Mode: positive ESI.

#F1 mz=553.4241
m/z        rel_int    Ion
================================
553.424    1000       C31H57N2O6+ (precursor)
59.062     117        C2H7N2+
493.331    9
477.229    9
163.117    8
518.323    8
493.356    7          C29H49O6+ (C2H8N2 lost)
493.240    7
518.349    6
509.827    6
Ion formula probably C31H57N2O6+. Another ion of the same compound would help confirm this. RT 3.9 min.

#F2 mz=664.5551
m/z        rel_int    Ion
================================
407.281    1000       C24H39O5+
664.549    728        C40H74NO6+ (precursor)
389.270    684
353.248    454        C24H33O2+
371.255    299
647.525    188        C40H71O6+ (NH3 lost)
335.231    99
629.517    85         C40H69O5+ (H2O + NH3 lost)
413.273    53
255.206    52
Ion formula probably C40H74NO6+. RT 3.9 min.

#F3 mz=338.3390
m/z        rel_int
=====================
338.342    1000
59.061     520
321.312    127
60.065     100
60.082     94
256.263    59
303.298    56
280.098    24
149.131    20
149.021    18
Composition C22H44NO+; not identified further. RT 4.1 min.

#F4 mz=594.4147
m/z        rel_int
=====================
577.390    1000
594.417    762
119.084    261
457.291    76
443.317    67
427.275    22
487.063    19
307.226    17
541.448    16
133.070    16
No confident match or formula. RT 4.4 min.

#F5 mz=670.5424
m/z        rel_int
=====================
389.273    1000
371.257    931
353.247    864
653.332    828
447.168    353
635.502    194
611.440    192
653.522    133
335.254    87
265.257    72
Likely formula C42H68O5 ([M+NH4]+, ion C42H72NO5+). RT 4.4 min.

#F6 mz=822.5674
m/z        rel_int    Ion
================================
822.566    1000       C46H81NO9P+ (precursor)
804.555    585        C46H79NO8P+ (H2O lost)
184.072    123        C5H15NO4P+
616.180    6
Tentatively the lipid PC 38:6;O (C46H80NO9P, [M+H]+). RT 4.4 min.

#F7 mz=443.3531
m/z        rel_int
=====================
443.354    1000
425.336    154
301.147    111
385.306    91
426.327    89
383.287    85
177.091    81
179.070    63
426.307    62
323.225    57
Composition C29H47O3+; not identified further. Another ion of the same compound would help confirm this. RT 4.5 min.

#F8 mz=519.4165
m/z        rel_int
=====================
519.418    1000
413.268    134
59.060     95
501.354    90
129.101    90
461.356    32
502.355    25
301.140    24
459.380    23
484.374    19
Neutral losses: H2O + NH3 to 484.374. Low-mass fragments fit 59.060 C2H7N2+. RT 4.5 min.

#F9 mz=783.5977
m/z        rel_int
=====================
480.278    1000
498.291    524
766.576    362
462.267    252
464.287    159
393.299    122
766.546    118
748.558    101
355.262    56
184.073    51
Likely formula C44H79NO7S ([M+NH4]+, ion C44H83N2O7S+). RT 4.6 min.

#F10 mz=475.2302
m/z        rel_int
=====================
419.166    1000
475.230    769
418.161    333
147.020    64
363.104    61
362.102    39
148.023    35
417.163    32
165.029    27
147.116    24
Neutral losses: C4H8 to 419.166. Tentative formulas, best first: C21H35N2O10+, score 0.10. RT 4.7 min.

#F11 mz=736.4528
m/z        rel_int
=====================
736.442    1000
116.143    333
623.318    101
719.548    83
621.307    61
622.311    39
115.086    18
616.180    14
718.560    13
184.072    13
Low-mass fragments fit 116.143 C7H18N+, 115.086 C5H11N2O+. Tentative formulas, best first: C36H66NO14+, score 0.12. RT 4.8 min.

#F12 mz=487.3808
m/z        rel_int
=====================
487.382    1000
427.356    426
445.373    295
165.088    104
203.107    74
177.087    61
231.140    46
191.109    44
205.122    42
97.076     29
Composition C31H51O4+; not identified further. This scan alone may not settle the call. RT 4.9 min.

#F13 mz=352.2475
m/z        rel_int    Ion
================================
74.097     1000       C4H12N+
352.248    522        C20H34NO4+ (precursor)
86.095     45         C5H12N+
279.087    44
88.115     36
59.063     33
279.105    24
335.271    18
Composition C20H34NO4+; not identified further. This scan alone may not settle the call. RT 5.1 min.

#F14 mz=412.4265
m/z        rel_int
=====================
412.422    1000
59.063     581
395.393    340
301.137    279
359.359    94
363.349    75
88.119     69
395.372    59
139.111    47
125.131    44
Low-mass fragments fit 125.131 C9H17+. RT 5.1 min.

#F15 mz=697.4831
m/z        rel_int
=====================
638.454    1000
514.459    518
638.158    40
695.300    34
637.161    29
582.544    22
Ion formula probably C39H70O8P+. Another ion of the same compound would help confirm this. RT 5.1 min.

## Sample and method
Source: Mus musculus
Sample metadata: time: 24 weeks of age; material: plasma; strain: C57BL/6; treatment: high-fat diet plus streptozotocin, diet reversed to control
Data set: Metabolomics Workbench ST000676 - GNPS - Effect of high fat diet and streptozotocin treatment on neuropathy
